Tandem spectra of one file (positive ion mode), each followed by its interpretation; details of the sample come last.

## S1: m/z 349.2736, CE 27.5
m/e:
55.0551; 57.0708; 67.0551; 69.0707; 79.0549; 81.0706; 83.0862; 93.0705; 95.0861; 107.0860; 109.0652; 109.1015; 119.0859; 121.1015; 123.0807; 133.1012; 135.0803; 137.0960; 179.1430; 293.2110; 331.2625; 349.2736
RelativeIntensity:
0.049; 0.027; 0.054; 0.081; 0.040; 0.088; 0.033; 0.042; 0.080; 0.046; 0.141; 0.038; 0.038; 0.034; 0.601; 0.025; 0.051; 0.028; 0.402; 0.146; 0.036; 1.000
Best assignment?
Tentatively 12,15-Epoxy-13,14-dimethyleicosa-10,12,14-trienoic acid, CCCCCc1oc(C=CCCCCCCCCC(=O)O)c(C)c1C or a related isomer (C22H36O3, [M+H]+). (p = 0.54).
Assigned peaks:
m/z 55.0551 C4H7+
m/z 57.0708 C4H9+
m/z 67.0551 C5H7+
m/z 69.0707 C5H9+
m/z 79.0549 C6H7+
m/z 81.0706 C6H9+
m/z 83.0862 C6H11+
m/z 93.0705 C7H9+
m/z 95.0861 C7H11+
m/z 107.0860 C8H11+
m/z 109.0652 C7H9O+
m/z 109.1015 C8H13+
m/z 119.0859 C9H11+
m/z 121.1015 C9H13+
m/z 123.0807 C8H11O+
m/z 133.1012 C10H13+
m/z 135.0803 C9H11O+
m/z 137.0960 C9H13O+
m/z 179.1430 C12H19O+ (loss of C10H18O2)
m/z 293.2110 C18H29O3+ (loss of C4H8)
m/z 349.2736 C22H37O3+ (precursor)
Ranked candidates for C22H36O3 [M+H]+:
12,15-Epoxy-13,14-dimethyleicosa-10,12,14-trienoic acid, CCCCCc1oc(C=CCCCCCCCCC(=O)O)c(C)c1C, p=54%
none of these, p=46%

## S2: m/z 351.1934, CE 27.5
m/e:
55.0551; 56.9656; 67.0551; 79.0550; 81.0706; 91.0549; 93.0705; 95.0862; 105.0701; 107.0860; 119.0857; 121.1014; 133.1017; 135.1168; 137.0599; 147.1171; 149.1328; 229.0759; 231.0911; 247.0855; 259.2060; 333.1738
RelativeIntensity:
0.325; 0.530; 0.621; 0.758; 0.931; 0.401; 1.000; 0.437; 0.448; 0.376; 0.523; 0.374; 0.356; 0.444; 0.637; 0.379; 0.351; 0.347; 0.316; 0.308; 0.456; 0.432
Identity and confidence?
Small ions: 149.1328 C11H17+, 147.1171 C11H15+, 135.1168 C10H15+, 133.1017 C10H13+, 121.1014 C9H13+, 119.0857 C9H11+, 107.0860 C8H11+, 105.0701 C8H9+, 95.0862 C7H11+, 93.0705 C7H9+, 91.0549 C7H7+, 81.0706 C6H9+. Commonly read as 91.0549 (benzyl or tropylium), though other structures fit.

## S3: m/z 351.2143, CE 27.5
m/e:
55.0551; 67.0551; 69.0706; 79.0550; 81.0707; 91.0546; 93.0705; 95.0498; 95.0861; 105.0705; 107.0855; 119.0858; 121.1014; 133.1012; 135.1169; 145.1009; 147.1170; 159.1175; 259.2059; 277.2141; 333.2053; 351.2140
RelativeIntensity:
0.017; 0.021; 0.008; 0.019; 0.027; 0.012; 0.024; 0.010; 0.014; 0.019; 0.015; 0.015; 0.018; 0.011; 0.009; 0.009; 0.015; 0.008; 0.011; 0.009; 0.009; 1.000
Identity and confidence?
Tentative composition C18H32NaO5+. The call may need more than this one scan. (p = 0.59).
Assigned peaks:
m/z 55.0551 C4H7+
m/z 67.0551 C5H7+
m/z 69.0706 C5H9+
m/z 79.0550 C6H7+
m/z 81.0707 C6H9+
m/z 91.0546 C7H7+
m/z 93.0705 C7H9+
m/z 95.0498 C6H7O+
m/z 95.0861 C7H11+
m/z 105.0705 C8H9+
m/z 107.0855 C8H11+
m/z 119.0858 C9H11+
m/z 121.1014 C9H13+
m/z 133.1012 C10H13+
m/z 135.1169 C10H15+
m/z 145.1009 C11H13+
m/z 147.1170 C11H15+
m/z 159.1175 C12H15+ (loss of C6H17NaO5)
m/z 259.2059 C18H27O+ (loss of H5NaO4)
m/z 277.2141 C16H30NaO2+ (loss of C2H2O3)
m/z 333.2053 C18H30NaO4+ (loss of H2O)
m/z 351.2140 C18H32NaO5+ (precursor)

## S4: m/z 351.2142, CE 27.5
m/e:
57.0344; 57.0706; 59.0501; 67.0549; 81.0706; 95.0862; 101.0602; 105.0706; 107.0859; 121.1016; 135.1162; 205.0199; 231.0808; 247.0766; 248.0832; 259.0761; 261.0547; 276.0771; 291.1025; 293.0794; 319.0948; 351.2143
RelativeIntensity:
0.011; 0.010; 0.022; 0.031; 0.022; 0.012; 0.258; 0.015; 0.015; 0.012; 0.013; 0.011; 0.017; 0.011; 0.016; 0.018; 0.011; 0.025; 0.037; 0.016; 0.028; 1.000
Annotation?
Small ions: 107.0859 C8H11+, 105.0706 C8H9+, 101.0602 C5H9O2+, 81.0706 C6H9+, 67.0549 C5H7+.

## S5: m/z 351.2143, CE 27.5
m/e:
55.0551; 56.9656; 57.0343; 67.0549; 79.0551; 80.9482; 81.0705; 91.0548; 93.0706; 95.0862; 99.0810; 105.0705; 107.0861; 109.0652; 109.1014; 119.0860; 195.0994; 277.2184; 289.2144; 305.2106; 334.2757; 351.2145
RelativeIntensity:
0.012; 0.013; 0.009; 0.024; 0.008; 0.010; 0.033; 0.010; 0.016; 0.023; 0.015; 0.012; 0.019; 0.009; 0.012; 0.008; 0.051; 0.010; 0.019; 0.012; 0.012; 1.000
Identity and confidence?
Tentative composition C18H32NaO5+. (p = 0.57).
Assigned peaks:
m/z 55.0551 C4H7+
m/z 57.0343 C3H5O+
m/z 67.0549 C5H7+
m/z 79.0551 C6H7+
m/z 81.0705 C6H9+
m/z 91.0548 C7H7+
m/z 93.0706 C7H9+
m/z 95.0862 C7H11+
m/z 99.0810 C6H11O+
m/z 105.0705 C8H9+
m/z 107.0861 C8H11+
m/z 109.0652 C7H9O+
m/z 109.1014 C8H13+
m/z 119.0860 C9H11+
m/z 195.0994 C9H16NaO3+ (loss of C9H16O2)
m/z 289.2144 C17H30NaO2+ (loss of CH2O3)
m/z 351.2145 C18H32NaO5+ (precursor)

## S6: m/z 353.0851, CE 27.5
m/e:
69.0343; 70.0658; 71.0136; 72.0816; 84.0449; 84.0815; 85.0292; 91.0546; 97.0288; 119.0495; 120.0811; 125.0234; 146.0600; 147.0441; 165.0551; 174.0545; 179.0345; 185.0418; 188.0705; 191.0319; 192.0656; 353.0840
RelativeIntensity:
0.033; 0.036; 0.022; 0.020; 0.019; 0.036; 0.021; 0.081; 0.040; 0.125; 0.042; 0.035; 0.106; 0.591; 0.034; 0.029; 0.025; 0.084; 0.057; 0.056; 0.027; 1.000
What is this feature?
Small ions: 146.0600 C9H8NO+, 125.0234 C6H5O3+, 120.0811 C8H10N+, 97.0288 C5H5O2+, 91.0546 C7H7+, 84.0815 C5H10N+, 70.0658 C4H8N+.

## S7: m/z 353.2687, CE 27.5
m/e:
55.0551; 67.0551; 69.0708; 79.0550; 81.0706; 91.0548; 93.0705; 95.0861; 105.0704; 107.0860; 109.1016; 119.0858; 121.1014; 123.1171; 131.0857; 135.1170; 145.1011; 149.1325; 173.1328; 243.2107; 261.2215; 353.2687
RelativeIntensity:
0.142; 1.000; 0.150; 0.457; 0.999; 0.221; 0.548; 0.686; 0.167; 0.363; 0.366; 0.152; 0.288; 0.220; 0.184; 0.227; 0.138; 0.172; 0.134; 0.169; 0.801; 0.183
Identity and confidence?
Tentatively the lipid MG 18:3 (C21H36O4, [M+H]+). (p = 0.57).
Assigned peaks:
m/z 55.0551 C4H7+
m/z 67.0551 C5H7+
m/z 69.0708 C5H9+
m/z 79.0550 C6H7+
m/z 81.0706 C6H9+
m/z 91.0548 C7H7+
m/z 93.0705 C7H9+
m/z 95.0861 C7H11+
m/z 105.0704 C8H9+
m/z 107.0860 C8H11+
m/z 109.1016 C8H13+
m/z 119.0858 C9H11+
m/z 121.1014 C9H13+
m/z 123.1171 C9H15+
m/z 131.0857 C10H11+
m/z 135.1170 C10H15+
m/z 145.1011 C11H13+
m/z 149.1325 C11H17+
m/z 173.1328 C13H17+ (loss of C8H20O4)
m/z 243.2107 C18H27+ (loss of C3H10O4)
m/z 261.2215 C18H29O+ (loss of C3H8O3)
m/z 353.2687 C21H37O4+ (precursor)

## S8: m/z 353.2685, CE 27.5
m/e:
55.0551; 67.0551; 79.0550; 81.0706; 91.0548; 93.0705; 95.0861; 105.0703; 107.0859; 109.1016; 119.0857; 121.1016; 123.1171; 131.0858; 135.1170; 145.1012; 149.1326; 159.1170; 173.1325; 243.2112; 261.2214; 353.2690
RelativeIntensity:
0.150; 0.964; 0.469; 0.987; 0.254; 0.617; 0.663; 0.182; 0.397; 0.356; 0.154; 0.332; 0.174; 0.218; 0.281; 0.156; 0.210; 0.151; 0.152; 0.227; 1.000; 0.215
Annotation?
Tentatively the lipid MG 18:3 (C21H36O4, [M+H]+). (p = 0.57).
Assigned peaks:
m/z 55.0551 C4H7+
m/z 67.0551 C5H7+
m/z 79.0550 C6H7+
m/z 81.0706 C6H9+
m/z 91.0548 C7H7+
m/z 93.0705 C7H9+
m/z 95.0861 C7H11+
m/z 105.0703 C8H9+
m/z 107.0859 C8H11+
m/z 109.1016 C8H13+
m/z 119.0857 C9H11+
m/z 121.1016 C9H13+
m/z 123.1171 C9H15+
m/z 131.0858 C10H11+
m/z 135.1170 C10H15+
m/z 145.1012 C11H13+
m/z 149.1326 C11H17+
m/z 159.1170 C12H15+ (loss of C9H22O4)
m/z 173.1325 C13H17+ (loss of C8H20O4)
m/z 243.2112 C18H27+ (loss of C3H10O4)
m/z 261.2214 C18H29O+ (loss of C3H8O3)
m/z 353.2690 C21H37O4+ (precursor)

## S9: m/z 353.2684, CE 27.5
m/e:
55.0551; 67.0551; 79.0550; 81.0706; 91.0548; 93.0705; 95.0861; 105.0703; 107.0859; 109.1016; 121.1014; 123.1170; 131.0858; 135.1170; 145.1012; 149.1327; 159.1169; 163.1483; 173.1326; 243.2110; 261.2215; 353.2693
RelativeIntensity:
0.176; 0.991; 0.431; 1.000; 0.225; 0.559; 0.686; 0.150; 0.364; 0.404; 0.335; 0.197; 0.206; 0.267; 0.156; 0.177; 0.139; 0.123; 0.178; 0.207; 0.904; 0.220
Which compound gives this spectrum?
Tentatively the lipid MG 18:3 (C21H36O4, [M+H]+). (p = 0.57).
Assigned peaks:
m/z 55.0551 C4H7+
m/z 67.0551 C5H7+
m/z 79.0550 C6H7+
m/z 81.0706 C6H9+
m/z 91.0548 C7H7+
m/z 93.0705 C7H9+
m/z 95.0861 C7H11+
m/z 105.0703 C8H9+
m/z 107.0859 C8H11+
m/z 109.1016 C8H13+
m/z 121.1014 C9H13+
m/z 123.1170 C9H15+
m/z 131.0858 C10H11+
m/z 135.1170 C10H15+
m/z 145.1012 C11H13+
m/z 149.1327 C11H17+
m/z 159.1169 C12H15+ (loss of C9H22O4)
m/z 163.1483 C12H19+ (loss of C9H18O4)
m/z 173.1326 C13H17+ (loss of C8H20O4)
m/z 243.2110 C18H27+ (loss of C3H10O4)
m/z 261.2215 C18H29O+ (loss of C3H8O3)
m/z 353.2693 C21H37O4+ (precursor)

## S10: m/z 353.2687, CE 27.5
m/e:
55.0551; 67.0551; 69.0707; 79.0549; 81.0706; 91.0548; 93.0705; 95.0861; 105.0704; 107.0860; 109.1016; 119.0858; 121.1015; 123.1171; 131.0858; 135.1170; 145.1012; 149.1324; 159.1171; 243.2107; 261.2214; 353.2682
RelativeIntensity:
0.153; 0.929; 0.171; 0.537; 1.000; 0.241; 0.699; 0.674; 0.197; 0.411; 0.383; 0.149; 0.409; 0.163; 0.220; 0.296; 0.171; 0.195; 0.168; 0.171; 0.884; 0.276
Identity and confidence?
Tentatively the lipid MG 18:3 (C21H36O4, [M+H]+). (p = 0.57).
Assigned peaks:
m/z 55.0551 C4H7+
m/z 67.0551 C5H7+
m/z 69.0707 C5H9+
m/z 79.0549 C6H7+
m/z 81.0706 C6H9+
m/z 91.0548 C7H7+
m/z 93.0705 C7H9+
m/z 95.0861 C7H11+
m/z 105.0704 C8H9+
m/z 107.0860 C8H11+
m/z 109.1016 C8H13+
m/z 119.0858 C9H11+
m/z 121.1015 C9H13+
m/z 123.1171 C9H15+
m/z 131.0858 C10H11+
m/z 135.1170 C10H15+
m/z 145.1012 C11H13+
m/z 149.1324 C11H17+
m/z 159.1171 C12H15+ (loss of C9H22O4)
m/z 243.2107 C18H27+ (loss of C3H10O4)
m/z 261.2214 C18H29O+ (loss of C3H8O3)
m/z 353.2682 C21H37O4+ (precursor)

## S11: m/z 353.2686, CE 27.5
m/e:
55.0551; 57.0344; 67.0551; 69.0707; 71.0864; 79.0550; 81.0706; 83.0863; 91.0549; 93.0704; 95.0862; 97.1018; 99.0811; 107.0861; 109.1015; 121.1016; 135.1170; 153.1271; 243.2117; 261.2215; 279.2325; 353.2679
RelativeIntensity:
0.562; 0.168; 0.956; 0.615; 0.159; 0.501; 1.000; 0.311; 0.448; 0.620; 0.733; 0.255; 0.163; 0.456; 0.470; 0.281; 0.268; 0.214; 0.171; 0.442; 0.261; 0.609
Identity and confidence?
Tentatively the lipid MG 18:3 (C21H36O4, [M+H]+). (p = 0.56).
Assigned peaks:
m/z 55.0551 C4H7+
m/z 57.0344 C3H5O+
m/z 67.0551 C5H7+
m/z 69.0707 C5H9+
m/z 71.0864 C5H11+
m/z 79.0550 C6H7+
m/z 81.0706 C6H9+
m/z 83.0863 C6H11+
m/z 91.0549 C7H7+
m/z 93.0704 C7H9+
m/z 95.0862 C7H11+
m/z 97.1018 C7H13+
m/z 99.0811 C6H11O+
m/z 107.0861 C8H11+
m/z 109.1015 C8H13+
m/z 121.1016 C9H13+
m/z 135.1170 C10H15+
m/z 153.1271 C10H17O+
m/z 243.2117 C18H27+ (loss of C3H10O4)
m/z 261.2215 C18H29O+ (loss of C3H8O3)
m/z 279.2325 C18H31O2+ (loss of C3H6O2)
m/z 353.2679 C21H37O4+ (precursor)

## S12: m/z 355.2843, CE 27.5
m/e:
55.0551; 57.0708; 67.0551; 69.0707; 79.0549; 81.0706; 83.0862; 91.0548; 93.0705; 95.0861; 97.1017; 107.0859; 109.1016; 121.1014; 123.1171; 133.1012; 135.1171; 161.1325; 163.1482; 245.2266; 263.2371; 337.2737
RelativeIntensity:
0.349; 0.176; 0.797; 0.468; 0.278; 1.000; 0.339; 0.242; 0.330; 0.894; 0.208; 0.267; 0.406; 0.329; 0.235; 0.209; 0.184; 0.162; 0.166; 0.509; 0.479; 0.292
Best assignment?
C21H39O4+; most likely C21H38O4 as [M+H]+. No structure assigned. (p = 0.97).
Assigned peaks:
m/z 55.0551 C4H7+
m/z 57.0708 C4H9+
m/z 67.0551 C5H7+
m/z 69.0707 C5H9+
m/z 79.0549 C6H7+
m/z 81.0706 C6H9+
m/z 83.0862 C6H11+
m/z 91.0548 C7H7+
m/z 93.0705 C7H9+
m/z 95.0861 C7H11+
m/z 97.1017 C7H13+
m/z 107.0859 C8H11+
m/z 109.1016 C8H13+
m/z 121.1014 C9H13+
m/z 123.1171 C9H15+
m/z 133.1012 C10H13+
m/z 135.1171 C10H15+
m/z 161.1325 C12H17+ (loss of C9H22O4)
m/z 163.1482 C12H19+ (loss of C9H20O4)
m/z 245.2266 C18H29+ (loss of C3H10O4)
m/z 263.2371 C18H31O+ (loss of C3H8O3)
m/z 337.2737 C21H37O3+ (loss of H2O)

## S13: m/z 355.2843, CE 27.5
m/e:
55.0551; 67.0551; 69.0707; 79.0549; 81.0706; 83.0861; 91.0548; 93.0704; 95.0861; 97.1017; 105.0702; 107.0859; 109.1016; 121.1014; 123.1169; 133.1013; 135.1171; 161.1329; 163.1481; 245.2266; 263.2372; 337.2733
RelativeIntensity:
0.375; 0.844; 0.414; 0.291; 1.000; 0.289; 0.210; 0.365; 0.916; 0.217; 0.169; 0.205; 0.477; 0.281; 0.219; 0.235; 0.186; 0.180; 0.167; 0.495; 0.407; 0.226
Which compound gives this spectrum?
C21H39O4+; most likely C21H38O4 as [M+H]+. No structure assigned. (p = 0.97).
Assigned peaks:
m/z 55.0551 C4H7+
m/z 67.0551 C5H7+
m/z 69.0707 C5H9+
m/z 79.0549 C6H7+
m/z 81.0706 C6H9+
m/z 83.0861 C6H11+
m/z 91.0548 C7H7+
m/z 93.0704 C7H9+
m/z 95.0861 C7H11+
m/z 97.1017 C7H13+
m/z 105.0702 C8H9+
m/z 107.0859 C8H11+
m/z 109.1016 C8H13+
m/z 121.1014 C9H13+
m/z 123.1169 C9H15+
m/z 133.1013 C10H13+
m/z 135.1171 C10H15+
m/z 161.1329 C12H17+ (loss of C9H22O4)
m/z 163.1481 C12H19+ (loss of C9H20O4)
m/z 245.2266 C18H29+ (loss of C3H10O4)
m/z 263.2372 C18H31O+ (loss of C3H8O3)

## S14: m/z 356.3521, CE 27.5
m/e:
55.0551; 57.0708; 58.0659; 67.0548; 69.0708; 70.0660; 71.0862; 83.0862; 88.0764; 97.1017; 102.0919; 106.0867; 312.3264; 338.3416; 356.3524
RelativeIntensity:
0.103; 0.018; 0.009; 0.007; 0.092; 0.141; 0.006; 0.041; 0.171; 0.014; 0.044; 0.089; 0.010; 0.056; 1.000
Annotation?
Likely n-oleyldiethanolamine, CCCCCCCCC=CCCCCCCCCN(CCO)CCO or a close isomer (C22H45NO2, [M+H]+). (p = 0.72).
Assigned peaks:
m/z 55.0551 C4H7+
m/z 57.0708 C4H9+
m/z 58.0659 C3H8N+
m/z 67.0548 C5H7+
m/z 69.0708 C5H9+
m/z 70.0660 C4H8N+
m/z 83.0862 C6H11+
m/z 88.0764 C4H10NO+
m/z 97.1017 C7H13+
m/z 102.0919 C5H12NO+
m/z 106.0867 C4H12NO2+
m/z 312.3264 C20H42NO+ (loss of C2H4O)
m/z 338.3416 C22H44NO+ (loss of H2O)
m/z 356.3524 C22H46NO2+ (precursor)
Ranked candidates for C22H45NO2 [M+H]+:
n-oleyldiethanolamine, CCCCCCCCC=CCCCCCCCCN(CCO)CCO, p=72%
none of these, p=28%

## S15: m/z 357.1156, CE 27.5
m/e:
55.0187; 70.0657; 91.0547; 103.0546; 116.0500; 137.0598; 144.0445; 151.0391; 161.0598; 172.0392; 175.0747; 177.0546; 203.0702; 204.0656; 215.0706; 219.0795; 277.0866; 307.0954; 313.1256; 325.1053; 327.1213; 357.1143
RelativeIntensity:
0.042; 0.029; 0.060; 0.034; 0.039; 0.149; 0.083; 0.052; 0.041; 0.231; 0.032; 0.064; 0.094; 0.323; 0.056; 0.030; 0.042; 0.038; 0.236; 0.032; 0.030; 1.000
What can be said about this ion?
Mass differences fit CO2 to 313.1256. Small ions: 116.0500 C8H6N+, 103.0546 C8H7+, 91.0547 C7H7+, 70.0657 C4H8N+. Commonly read as 91.0547 (benzyl or tropylium), though other structures fit.

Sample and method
Source given for the study: Platycodon grandiflorus
Mass spectrometer: Q Exactive
Title: Reference metabolome of Platycodon grandiflorus, several tissues, redundant spectra removed
